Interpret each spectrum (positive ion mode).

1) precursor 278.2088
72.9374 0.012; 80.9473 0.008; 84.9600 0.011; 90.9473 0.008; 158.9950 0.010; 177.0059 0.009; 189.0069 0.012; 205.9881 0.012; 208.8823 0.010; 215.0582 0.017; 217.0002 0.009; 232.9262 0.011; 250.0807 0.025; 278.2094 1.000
The ion is C15H29NNaO2+. Another ion of the same compound would help confirm this. Retention 13.3 min. Energy setting: 32.

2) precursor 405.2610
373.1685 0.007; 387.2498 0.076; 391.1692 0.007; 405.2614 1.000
Tentative composition C22H38NaO5+. (p = 0.78). Retention 13.3 min. Energy setting: 32.
Possible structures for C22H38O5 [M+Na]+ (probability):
16% misoprostol, CCCCC(C)(O)CC=CC1C(O)CC(=O)C1CCCCCCC(=O)OC
9% 15(R)-15-methyl Prostaglandin F2-alpha methyl ester, CCCCCC(C)(O)C=CC1C(O)CC(O)C1CC=CCCCC(=O)OC
75% none of these

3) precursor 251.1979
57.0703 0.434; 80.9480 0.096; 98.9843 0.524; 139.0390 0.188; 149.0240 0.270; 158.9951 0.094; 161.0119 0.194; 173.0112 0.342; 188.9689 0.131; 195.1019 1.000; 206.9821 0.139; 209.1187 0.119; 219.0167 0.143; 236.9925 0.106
Small ions: 57.0703 C4H9+. The spectrum may be mixed. Retention 13.3 min. Energy setting: 32.

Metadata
Sample origin: Homo sapiens
Instrument: Thermo Q Exactive HF-X Orbitrap
Clinical group: normal semen quality
Birth outcome: Live birth
Material: seminal plasma
Sample: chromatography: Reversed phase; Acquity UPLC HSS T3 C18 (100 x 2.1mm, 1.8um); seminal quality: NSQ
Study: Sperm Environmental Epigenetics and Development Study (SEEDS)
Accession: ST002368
